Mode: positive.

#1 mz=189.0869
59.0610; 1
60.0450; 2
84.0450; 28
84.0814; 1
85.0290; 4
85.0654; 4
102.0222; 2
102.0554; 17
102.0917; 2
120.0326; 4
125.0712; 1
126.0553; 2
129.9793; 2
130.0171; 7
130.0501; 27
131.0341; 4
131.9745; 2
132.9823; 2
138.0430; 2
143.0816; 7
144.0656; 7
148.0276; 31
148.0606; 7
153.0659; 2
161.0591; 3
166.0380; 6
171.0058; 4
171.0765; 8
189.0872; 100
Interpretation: Losses from the precursor: H2O to 171.0765, CH3NO to 144.0656, CH2O2 to 143.0816. Peaks explained: 130.0501 C5H8NO3+, 102.0554 C4H8NO2+, 84.0450 C4H6NO+. C7H13N2O4+; most likely C7H12N2O4 as [M+H]+. No structure assigned. Class: Carboxylic acids and derivatives. RT = 3.8 min.
Ranked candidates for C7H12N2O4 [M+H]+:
  2-(1-aminoethylideneamino)pentanedioic acid, CC(N)=NC(CCC(=O)O)C(=O)O 0.44
  2-(ethyldiazenyl)pentanedioic acid, CCN=NC(CCC(=O)O)C(=O)O 0.06
  2-(methyliminomethylamino)pentanedioic acid, CN=CNC(CCC(=O)O)C(=O)O 0.05
  none of these 0.45

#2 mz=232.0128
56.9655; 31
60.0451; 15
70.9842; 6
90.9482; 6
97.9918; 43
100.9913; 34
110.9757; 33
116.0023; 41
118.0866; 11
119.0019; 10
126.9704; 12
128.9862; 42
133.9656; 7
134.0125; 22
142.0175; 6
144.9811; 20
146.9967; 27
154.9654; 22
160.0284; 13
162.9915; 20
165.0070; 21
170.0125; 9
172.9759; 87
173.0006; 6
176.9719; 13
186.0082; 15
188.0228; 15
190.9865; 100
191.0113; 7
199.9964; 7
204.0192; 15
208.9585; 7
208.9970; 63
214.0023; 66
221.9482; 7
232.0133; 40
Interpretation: Probably not a sample metabolite as such: calcium adduct ion, CaC6H10NO6+. RT = 3.9 min

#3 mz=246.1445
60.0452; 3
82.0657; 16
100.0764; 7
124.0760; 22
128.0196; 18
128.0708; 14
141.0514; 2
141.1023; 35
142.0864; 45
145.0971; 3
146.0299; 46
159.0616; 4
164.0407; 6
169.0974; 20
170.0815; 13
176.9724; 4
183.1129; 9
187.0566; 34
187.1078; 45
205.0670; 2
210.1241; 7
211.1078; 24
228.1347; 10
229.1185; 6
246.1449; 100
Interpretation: Losses from the precursor: NH3 to 229.1185, H2O to 228.1347, H2O + NH3 to 211.1078, 2 H2O to 210.1241. C10H20N3O4+; most likely C10H19N3O4 as [M+H]+. No structure assigned. Class: Carboxylic acids and derivatives. RT = 3.7 min

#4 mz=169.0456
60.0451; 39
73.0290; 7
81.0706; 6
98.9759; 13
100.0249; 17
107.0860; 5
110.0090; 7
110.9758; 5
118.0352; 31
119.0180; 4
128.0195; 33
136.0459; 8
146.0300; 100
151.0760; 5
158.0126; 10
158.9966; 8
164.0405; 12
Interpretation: Probably not a sample metabolite as such: magnesium adduct ion, MgC5H9N2O3+. RT = 3.8 min

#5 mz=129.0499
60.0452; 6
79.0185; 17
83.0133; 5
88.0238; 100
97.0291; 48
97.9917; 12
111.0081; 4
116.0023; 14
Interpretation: Fragments with one fitting formula: 60.0452 C2H6NO+. RT = 3.8 min

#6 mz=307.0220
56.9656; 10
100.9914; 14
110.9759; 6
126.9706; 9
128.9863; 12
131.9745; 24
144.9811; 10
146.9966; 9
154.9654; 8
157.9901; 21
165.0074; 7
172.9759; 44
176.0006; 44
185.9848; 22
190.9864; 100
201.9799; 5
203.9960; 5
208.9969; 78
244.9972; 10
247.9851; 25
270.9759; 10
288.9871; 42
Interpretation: Reads as metal adduct ion. RT = 3.9 min

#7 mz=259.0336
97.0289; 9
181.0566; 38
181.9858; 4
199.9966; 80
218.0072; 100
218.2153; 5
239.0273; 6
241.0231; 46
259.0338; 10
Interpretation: Losses from the precursor: H2O to 241.0231. Fragments with one fitting formula: 97.0289 C5H5O2+. RT = 3.8 min

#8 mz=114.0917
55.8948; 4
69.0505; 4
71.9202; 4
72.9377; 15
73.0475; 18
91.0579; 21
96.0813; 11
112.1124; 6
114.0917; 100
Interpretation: Losses from the precursor: H2O to 96.0813. Ion formula C6H12NO+; adduct and structure open. A better scan would help confirm this. RT = 3.8 min

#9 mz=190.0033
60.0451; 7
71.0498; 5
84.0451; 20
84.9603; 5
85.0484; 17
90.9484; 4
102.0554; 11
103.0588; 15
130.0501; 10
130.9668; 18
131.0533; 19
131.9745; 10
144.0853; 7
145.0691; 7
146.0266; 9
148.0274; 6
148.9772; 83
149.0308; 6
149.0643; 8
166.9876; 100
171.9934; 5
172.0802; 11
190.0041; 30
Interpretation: Probably not a sample metabolite as such: iron adduct ion, FeC4H10N2O3+. RT = 3.7 min

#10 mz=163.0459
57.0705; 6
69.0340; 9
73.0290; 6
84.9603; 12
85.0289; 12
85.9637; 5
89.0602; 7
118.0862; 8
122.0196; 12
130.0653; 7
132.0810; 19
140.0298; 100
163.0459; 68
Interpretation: Fragments with one fitting formula: 130.0653 C9H8N+. RT = 3.8 min

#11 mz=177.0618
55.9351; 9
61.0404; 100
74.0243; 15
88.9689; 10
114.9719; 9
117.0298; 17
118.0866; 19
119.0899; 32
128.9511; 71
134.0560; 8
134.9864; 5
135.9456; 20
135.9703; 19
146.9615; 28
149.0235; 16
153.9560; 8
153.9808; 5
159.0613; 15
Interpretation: [M+H]+ of C4H8N4O4; best candidate, uncertain: Allantoic acid, NC(=O)NC(NC(N)=O)C(=O)O. Much of the strong signal is not assigned to this ion. RT = 3.7 min

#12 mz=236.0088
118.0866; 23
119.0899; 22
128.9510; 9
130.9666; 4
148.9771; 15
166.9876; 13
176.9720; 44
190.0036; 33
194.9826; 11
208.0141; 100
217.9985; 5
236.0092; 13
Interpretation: Reads as inorganic or metal-containing ion. RT = 3.7 min

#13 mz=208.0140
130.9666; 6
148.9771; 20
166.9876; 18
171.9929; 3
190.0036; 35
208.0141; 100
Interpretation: Reads as inorganic or metal-containing ion. RT = 3.8 min

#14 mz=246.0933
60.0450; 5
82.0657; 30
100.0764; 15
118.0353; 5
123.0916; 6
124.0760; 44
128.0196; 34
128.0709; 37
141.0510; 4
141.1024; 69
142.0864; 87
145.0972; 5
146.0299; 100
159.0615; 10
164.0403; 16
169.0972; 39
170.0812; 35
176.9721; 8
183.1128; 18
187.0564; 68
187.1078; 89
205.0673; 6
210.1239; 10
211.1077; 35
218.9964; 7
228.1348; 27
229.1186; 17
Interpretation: Fragments with one fitting formula: 100.0764 C5H10NO+, 82.0657 C5H8N+. RT = 3.7 min

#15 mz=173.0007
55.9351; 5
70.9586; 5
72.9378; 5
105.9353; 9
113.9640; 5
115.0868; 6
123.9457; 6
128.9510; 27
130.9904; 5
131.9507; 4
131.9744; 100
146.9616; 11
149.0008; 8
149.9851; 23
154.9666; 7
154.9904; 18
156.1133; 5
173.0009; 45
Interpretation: Reads as inorganic or metal-containing ion. RT = 3.8 min

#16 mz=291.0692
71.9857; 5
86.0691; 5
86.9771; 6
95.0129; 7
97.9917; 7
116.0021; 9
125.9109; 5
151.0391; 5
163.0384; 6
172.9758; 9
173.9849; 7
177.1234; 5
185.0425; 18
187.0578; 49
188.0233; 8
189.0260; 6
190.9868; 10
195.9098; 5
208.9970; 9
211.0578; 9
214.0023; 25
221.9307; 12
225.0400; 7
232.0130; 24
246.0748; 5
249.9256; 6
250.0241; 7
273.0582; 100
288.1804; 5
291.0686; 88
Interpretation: Tentative composition C9H16NaO9+. A better scan would help confirm this. RT = 3.8 min.
Ranked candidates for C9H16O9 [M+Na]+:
  deamino-beta-neuraminic acid, O=C(O)C1(O)CC(O)C(O)C(C(O)C(O)CO)O1 0.20
  none of these 0.80

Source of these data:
Sample origin: Gossypium
Acquired on: Q Exactive
Preparation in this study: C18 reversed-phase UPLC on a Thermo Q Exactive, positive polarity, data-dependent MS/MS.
Material: cotton leaves
Method: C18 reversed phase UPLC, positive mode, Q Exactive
Study: Massive Cotton pos gutcontent faeces
